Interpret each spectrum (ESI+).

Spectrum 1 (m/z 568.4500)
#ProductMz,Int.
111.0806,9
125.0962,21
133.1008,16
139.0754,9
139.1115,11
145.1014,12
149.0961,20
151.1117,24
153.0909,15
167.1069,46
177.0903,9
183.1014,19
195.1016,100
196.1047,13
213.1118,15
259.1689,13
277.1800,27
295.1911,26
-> Small ions: 145.1014 C11H13+, 133.1008 C10H13+. Elutes at 351 s.

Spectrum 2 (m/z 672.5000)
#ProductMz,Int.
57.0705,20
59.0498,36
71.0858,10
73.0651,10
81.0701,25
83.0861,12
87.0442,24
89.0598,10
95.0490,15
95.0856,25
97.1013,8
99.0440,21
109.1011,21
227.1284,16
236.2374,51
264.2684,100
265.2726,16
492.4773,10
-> Tentative composition C37H70NO9+. This scan alone may not settle the call. Elutes at 348 s.
Peak formulas, by exact mass: m/z 492.4773 C32H62NO2+; m/z 264.2684 C18H34N+; m/z 236.2374 C16H30N+; m/z 227.1284 C12H19O4+; m/z 109.1011 C8H13+; m/z 99.0440 C5H7O2+; m/z 97.1013 C7H13+; m/z 95.0856 C7H11+; m/z 95.0490 C6H7O+; m/z 87.0442 C4H7O2+; m/z 83.0861 C6H11+; m/z 81.0701 C6H9+; m/z 73.0651 C4H9O+; m/z 71.0858 C5H11+; m/z 59.0498 C3H7O+; m/z 57.0705 C4H9+

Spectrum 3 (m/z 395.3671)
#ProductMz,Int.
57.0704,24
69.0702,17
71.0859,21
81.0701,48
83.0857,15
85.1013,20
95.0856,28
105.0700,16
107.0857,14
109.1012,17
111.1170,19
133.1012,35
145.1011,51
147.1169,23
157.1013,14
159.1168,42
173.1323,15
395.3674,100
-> C29H47+; most likely C29H50O2 as [M+H-2H2O]+. No structure assigned. Likely class: Steroids and steroid derivatives. Elutes at 349 s.
Peak formulas, by exact mass: m/z 395.3674 C29H47+ precursor; m/z 173.1323 C13H17+; m/z 159.1168 C12H15+; m/z 157.1013 C12H13+; m/z 147.1169 C11H15+; m/z 145.1011 C11H13+; m/z 133.1012 C10H13+; m/z 111.1170 C8H15+; m/z 109.1012 C8H13+; m/z 107.0857 C8H11+; m/z 105.0700 C8H9+; m/z 95.0856 C7H11+; m/z 85.1013 C6H13+; m/z 83.0857 C6H11+; m/z 81.0701 C6H9+; m/z 71.0859 C5H11+; m/z 69.0702 C5H9+; m/z 57.0704 C4H9+

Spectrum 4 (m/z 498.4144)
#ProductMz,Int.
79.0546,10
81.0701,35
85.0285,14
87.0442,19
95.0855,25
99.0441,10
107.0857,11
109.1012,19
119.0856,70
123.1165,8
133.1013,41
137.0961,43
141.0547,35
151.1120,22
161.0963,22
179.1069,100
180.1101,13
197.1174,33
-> Tentative composition C29H56NO5+. Elutes at 349 s.
Peak formulas, by exact mass: m/z 197.1174 C11H17O3+; m/z 179.1069 C11H15O2+; m/z 161.0963 C11H13O+; m/z 151.1120 C10H15O+; m/z 141.0547 C7H9O3+; m/z 137.0961 C9H13O+; m/z 133.1013 C10H13+; m/z 123.1165 C9H15+; m/z 119.0856 C9H11+; m/z 109.1012 C8H13+; m/z 107.0857 C8H11+; m/z 99.0441 C5H7O2+; m/z 95.0855 C7H11+; m/z 87.0442 C4H7O2+; m/z 85.0285 C4H5O2+; m/z 81.0701 C6H9+; m/z 79.0546 C6H7+

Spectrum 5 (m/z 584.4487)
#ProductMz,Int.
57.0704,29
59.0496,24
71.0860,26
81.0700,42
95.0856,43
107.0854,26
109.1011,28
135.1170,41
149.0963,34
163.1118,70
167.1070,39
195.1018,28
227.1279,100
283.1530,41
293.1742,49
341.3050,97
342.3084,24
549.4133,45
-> C33H62NO7+; most likely C33H58O7 as [M+NH4]+. No structure assigned. This scan alone may not settle the call. Elutes at 344 s.
Peak formulas, by exact mass: m/z 549.4133 C33H57O6+; m/z 341.3050 C21H41O3+; m/z 293.1742 C17H25O4+; m/z 283.1530 C15H23O5+; m/z 227.1279 C12H19O4+; m/z 195.1018 C11H15O3+; m/z 167.1070 C10H15O2+; m/z 163.1118 C11H15O+; m/z 149.0963 C10H13O+; m/z 135.1170 C10H15+; m/z 109.1011 C8H13+; m/z 107.0854 C8H11+; m/z 95.0856 C7H11+; m/z 81.0700 C6H9+; m/z 71.0860 C5H11+; m/z 59.0496 C3H7O+; m/z 57.0704 C4H9+

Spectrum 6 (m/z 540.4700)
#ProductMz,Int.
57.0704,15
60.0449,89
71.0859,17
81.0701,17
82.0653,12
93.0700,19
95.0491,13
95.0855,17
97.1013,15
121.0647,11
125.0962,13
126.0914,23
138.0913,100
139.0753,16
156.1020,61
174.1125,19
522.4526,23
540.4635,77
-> Ranked ion formulas (unconfirmed): C31H62N3O4+ 0.08. Small ions: 97.1013 C7H13+, 95.0855 C7H11+, 93.0700 C7H9+, 82.0653 C5H8N+, 81.0701 C6H9+, 71.0859 C5H11+, 60.0449 C2H6NO+, 57.0704 C4H9+. Elutes at 351 s.

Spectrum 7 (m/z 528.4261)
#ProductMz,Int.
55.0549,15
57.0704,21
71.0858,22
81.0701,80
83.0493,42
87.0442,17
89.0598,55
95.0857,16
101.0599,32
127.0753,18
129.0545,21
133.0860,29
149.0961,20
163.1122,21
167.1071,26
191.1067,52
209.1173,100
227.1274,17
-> C30H58NO6+; most likely C30H54O6 as [M+NH4]+. No structure assigned. Elutes at 342 s.
Peak formulas, by exact mass: m/z 227.1274 C12H19O4+; m/z 209.1173 C12H17O3+; m/z 191.1067 C12H15O2+; m/z 167.1071 C10H15O2+; m/z 163.1122 C11H15O+; m/z 149.0961 C10H13O+; m/z 129.0545 C6H9O3+; m/z 127.0753 C7H11O2+; m/z 101.0599 C5H9O2+; m/z 95.0857 C7H11+; m/z 87.0442 C4H7O2+; m/z 83.0493 C5H7O+; m/z 81.0701 C6H9+; m/z 71.0858 C5H11+; m/z 57.0704 C4H9+; m/z 55.0549 C4H7+

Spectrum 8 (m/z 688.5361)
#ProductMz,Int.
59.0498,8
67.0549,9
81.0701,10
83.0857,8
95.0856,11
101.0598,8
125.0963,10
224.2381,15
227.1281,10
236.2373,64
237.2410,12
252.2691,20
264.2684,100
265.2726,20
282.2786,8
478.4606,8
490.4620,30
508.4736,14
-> Likely the lipid HexCer 32:1;O3 (C38H73NO9, [M+H]+). Elutes at 345 s.
Peak formulas, by exact mass: m/z 508.4736 C32H62NO3+; m/z 490.4620 C32H60NO2+; m/z 478.4606 C31H60NO2+; m/z 282.2786 C18H36NO+; m/z 264.2684 C18H34N+; m/z 252.2691 C17H34N+; m/z 236.2373 C16H30N+; m/z 227.1281 C12H19O4+; m/z 224.2381 C15H30N+; m/z 125.0963 C8H13O+; m/z 101.0598 C5H9O2+; m/z 95.0856 C7H11+; m/z 83.0857 C6H11+; m/z 81.0701 C6H9+; m/z 67.0549 C5H7+; m/z 59.0498 C3H7O+

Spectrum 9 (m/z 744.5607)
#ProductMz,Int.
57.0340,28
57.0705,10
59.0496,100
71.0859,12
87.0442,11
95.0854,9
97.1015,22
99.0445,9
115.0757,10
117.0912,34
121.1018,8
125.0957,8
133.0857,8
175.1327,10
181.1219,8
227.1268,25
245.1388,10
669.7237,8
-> Tentative composition C41H78NO10+. Elutes at 347 s.
Peak formulas, by exact mass: m/z 245.1388 C12H21O5+; m/z 227.1268 C12H19O4+; m/z 181.1219 C11H17O2+; m/z 175.1327 C9H19O3+; m/z 125.0957 C8H13O+; m/z 121.1018 C9H13+; m/z 117.0912 C6H13O2+; m/z 115.0757 C6H11O2+; m/z 99.0445 C5H7O2+; m/z 97.1015 C7H13+; m/z 95.0854 C7H11+; m/z 87.0442 C4H7O2+; m/z 71.0859 C5H11+; m/z 59.0496 C3H7O+; m/z 57.0705 C4H9+; m/z 57.0340 C3H5O+

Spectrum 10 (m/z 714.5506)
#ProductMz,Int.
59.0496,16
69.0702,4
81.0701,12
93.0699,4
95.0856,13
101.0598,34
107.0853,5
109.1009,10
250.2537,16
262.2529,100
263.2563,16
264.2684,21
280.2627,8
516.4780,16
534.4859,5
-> A weak lead: HexCer 34:2;O3, C40H75NO9, [M+H]+. Elutes at 348 s.
Peak formulas, by exact mass: m/z 534.4859 C34H64NO3+; m/z 516.4780 C34H62NO2+; m/z 280.2627 C18H34NO+; m/z 264.2684 C18H34N+; m/z 262.2529 C18H32N+; m/z 250.2537 C17H32N+; m/z 109.1009 C8H13+; m/z 107.0853 C8H11+; m/z 101.0598 C5H9O2+; m/z 95.0856 C7H11+; m/z 93.0699 C7H9+; m/z 81.0701 C6H9+; m/z 69.0702 C5H9+; m/z 59.0496 C3H7O+

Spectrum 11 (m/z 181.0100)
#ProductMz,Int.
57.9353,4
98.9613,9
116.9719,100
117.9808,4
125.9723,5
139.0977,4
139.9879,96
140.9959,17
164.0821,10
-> Reads as inorganic or metal-containing ion. This scan alone may not settle the call. Elutes at 347 s.

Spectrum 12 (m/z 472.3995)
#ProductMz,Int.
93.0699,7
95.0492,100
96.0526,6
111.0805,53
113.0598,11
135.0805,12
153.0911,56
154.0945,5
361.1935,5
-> C27H54NO5+; most likely C27H50O5 as [M+NH4]+. No structure assigned. This scan alone may not settle the call. Elutes at 342 s.
Peak formulas, by exact mass: m/z 153.0911 C9H13O2+; m/z 135.0805 C9H11O+; m/z 113.0598 C6H9O2+; m/z 111.0805 C7H11O+; m/z 95.0492 C6H7O+; m/z 93.0699 C7H9+

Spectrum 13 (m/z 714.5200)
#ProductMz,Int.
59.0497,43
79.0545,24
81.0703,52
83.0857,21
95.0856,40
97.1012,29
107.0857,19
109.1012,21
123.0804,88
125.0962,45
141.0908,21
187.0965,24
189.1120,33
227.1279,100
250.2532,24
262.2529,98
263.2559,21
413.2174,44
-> Ranked ion formulas (unconfirmed): C43H73NO5P+ 0.13. Small ions: 109.1012 C8H13+, 107.0857 C8H11+, 97.1012 C7H13+, 95.0856 C7H11+, 83.0857 C6H11+, 81.0703 C6H9+, 79.0545 C6H7+, 59.0497 C3H7O+. Elutes at 344 s.

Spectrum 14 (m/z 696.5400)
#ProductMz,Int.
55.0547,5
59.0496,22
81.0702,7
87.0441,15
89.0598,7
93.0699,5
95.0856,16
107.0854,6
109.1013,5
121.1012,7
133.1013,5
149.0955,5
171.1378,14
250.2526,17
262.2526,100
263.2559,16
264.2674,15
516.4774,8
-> A weak lead: HexCer 34:3;O2, C40H73NO8, [M+H]+. Elutes at 347 s.
Peak formulas, by exact mass: m/z 516.4774 C34H62NO2+; m/z 264.2674 C18H34N+; m/z 262.2526 C18H32N+; m/z 250.2526 C17H32N+; m/z 171.1378 C10H19O2+; m/z 149.0955 C10H13O+; m/z 133.1013 C10H13+; m/z 121.1012 C9H13+; m/z 109.1013 C8H13+; m/z 107.0854 C8H11+; m/z 95.0856 C7H11+; m/z 93.0699 C7H9+; m/z 87.0441 C4H7O2+; m/z 81.0702 C6H9+; m/z 59.0496 C3H7O+; m/z 55.0547 C4H7+

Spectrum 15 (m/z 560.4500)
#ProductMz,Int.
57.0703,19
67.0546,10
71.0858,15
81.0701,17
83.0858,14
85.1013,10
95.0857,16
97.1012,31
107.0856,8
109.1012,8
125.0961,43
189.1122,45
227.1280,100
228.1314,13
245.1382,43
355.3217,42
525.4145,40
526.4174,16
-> Ranked ion formulas (unconfirmed): C31H62NO7+ 0.34. Losses from the precursor: H2O + NH3 to 525.4145. Small ions: 109.1012 C8H13+, 107.0856 C8H11+, 97.1012 C7H13+, 95.0857 C7H11+, 85.1013 C6H13+, 83.0858 C6H11+, 81.0701 C6H9+, 71.0858 C5H11+, 67.0546 C5H7+, 57.0703 C4H9+. Elutes at 344 s.

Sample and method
Sample origin: Homo sapiens
Acquired on: Q Exactive
Method: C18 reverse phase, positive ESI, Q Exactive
Time: day 1
Extract: ethanol-water (9:1)
Material: feces
Tags: SEED, untargeted metabolomics, fecal
